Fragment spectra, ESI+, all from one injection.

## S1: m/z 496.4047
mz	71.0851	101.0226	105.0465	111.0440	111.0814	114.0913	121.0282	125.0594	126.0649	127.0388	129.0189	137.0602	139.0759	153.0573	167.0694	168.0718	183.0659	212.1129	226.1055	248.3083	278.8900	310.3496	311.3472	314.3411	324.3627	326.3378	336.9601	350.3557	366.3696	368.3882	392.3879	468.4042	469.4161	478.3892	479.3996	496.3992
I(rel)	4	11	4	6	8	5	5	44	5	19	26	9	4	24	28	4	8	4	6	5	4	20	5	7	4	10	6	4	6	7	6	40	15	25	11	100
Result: Tentative composition C29H54NO5+. RT 5.6 min.
Peak formulas, by exact mass: 496.3992 = C29H54NO5+ precursor; 478.3892 = C29H52NO4+ (H2O lost); 468.4042 = C28H54NO4+ (CO lost); 392.3879 = C26H50NO+; 368.3882 = C24H50NO+; 366.3696 = C24H48NO+; 324.3627 = C22H46N+; 314.3411 = C20H44NO+; 310.3496 = C21H44N+; 226.1055 = C11H16NO4+; 183.0659 = C9H11O4+; 167.0694 = C9H11O3+; 139.0759 = C8H11O2+; 137.0602 = C8H9O2+; 129.0189 = C5H5O4+; 127.0388 = C6H7O3+; 125.0594 = C7H9O2+; 121.0282 = C7H5O2+; 114.0913 = C6H12NO+; 111.0814 = C7H11O+; 111.0440 = C6H7O2+; 101.0226 = C4H5O3+; 71.0851 = C5H11+

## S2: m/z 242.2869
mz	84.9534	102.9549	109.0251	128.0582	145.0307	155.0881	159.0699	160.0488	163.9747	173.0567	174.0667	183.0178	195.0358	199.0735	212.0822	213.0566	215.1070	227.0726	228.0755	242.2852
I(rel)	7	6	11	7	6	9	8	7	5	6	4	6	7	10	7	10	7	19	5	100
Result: Tentative composition C16H36N+. A better scan would help confirm this. RT 3.8 min.

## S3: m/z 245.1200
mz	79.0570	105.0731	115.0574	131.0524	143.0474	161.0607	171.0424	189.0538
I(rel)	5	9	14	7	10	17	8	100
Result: Tentative composition C15H17O3+. RT 3.5 min.
Peak formulas, by exact mass: 189.0538 = C11H9O3+ (C4H8 lost); 171.0424 = C11H7O2+ (C4H10O lost); 161.0607 = C10H9O2+ (C5H8O lost); 143.0474 = C10H7O+
Structure candidates for C15H16O3 [M+H]+, most likely first: Osthole, COc1ccc2ccc(=O)oc2c1CC=C(C)C: 0.28; not listed: 0.72

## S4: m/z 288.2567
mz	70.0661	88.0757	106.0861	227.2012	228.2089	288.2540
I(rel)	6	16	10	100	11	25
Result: Tentatively Lauryl diethanolamide, CCCCCCCCCCCC(=O)N(CCO)CCO or a related isomer (C16H33NO3, [M+H]+). Likely class: Fatty Acyls. RT 3.2 min.
Peak formulas, by exact mass: 288.2540 = C16H34NO3+ precursor; 227.2012 = C14H27O2+ (C2H7NO lost); 106.0861 = C4H12NO2+; 88.0757 = C4H10NO+; 70.0661 = C4H8N+
Structure candidates for C16H33NO3 [M+H]+, most likely first: Lauryl diethanolamide, CCCCCCCCCCCC(=O)N(CCO)CCO: 0.56; 2-(2-hydroxyethylamino)ethyl dodecanoate, CCCCCCCCCCCC(=O)OCCNCCO: 0.07; not listed: 0.37

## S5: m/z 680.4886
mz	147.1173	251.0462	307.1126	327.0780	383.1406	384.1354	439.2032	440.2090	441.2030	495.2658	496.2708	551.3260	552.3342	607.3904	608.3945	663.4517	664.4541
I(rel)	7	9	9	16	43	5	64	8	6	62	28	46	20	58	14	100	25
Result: Likely Tris(2,4-di-tert-butylphenyl)phosphate, CC(C)(C)c1ccc(OP(=O)(Oc2ccc(C(C)(C)C)cc2C(C)(C)C)Oc2ccc(C(C)(C)C)cc2C(C)(C)C)c(C(C)(C)C)c1 (C42H63O4P, [M+NH4]+). RT 6.9 min.
Peak formulas, by exact mass: 663.4517 = C42H64O4P+ (NH3 lost); 607.3904 = C38H56O4P+ (C4H11N lost); 551.3260 = C34H48O4P+; 495.2658 = C30H40O4P+; 439.2032 = C26H32O4P+; 384.1354 = C21H23NO4P+; 383.1406 = C22H24O4P+; 147.1173 = C11H15+
Structure candidates for C42H63O4P [M+NH4]+, most likely first: Tris(2,4-di-tert-butylphenyl)phosphate, CC(C)(C)c1ccc(OP(=O)(Oc2ccc(C(C)(C)C)cc2C(C)(C)C)Oc2ccc(C(C)(C)C)cc2C(C)(C)C)c(C(C)(C)C)c1: 0.83; not listed: 0.17

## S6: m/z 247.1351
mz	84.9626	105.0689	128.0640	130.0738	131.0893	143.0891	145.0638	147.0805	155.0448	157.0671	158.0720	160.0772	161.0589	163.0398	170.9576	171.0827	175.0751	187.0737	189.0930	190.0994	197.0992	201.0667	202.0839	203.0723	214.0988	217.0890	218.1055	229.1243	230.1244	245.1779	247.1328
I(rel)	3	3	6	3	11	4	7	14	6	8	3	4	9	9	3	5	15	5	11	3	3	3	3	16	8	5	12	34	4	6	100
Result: Tentative composition C15H19O3+. RT 3.3 min.
Peak formulas, by exact mass: 247.1328 = C15H19O3+ precursor; 229.1243 = C15H17O2+ (H2O lost); 203.0723 = C12H11O3+ (C3H8 lost); 189.0930 = C12H13O2+ (C3H6O lost); 187.0737 = C12H11O2+ (C3H8O lost); 175.0751 = C11H11O2+ (C4H8O lost); 163.0398 = C9H7O3+ (C6H12 lost); 161.0589 = C10H9O2+ (C5H10O lost); 147.0805 = C10H11O+; 145.0638 = C10H9O+; 105.0689 = C8H9+

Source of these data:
Acquired on: Maxis II HD Bruker q-TOF
Run type: standard
Material: (4S,5R)-4,5-dihydroxy-3-[(E)-prop-1-enyl]cyclopent-2-en-1-one
Dataset: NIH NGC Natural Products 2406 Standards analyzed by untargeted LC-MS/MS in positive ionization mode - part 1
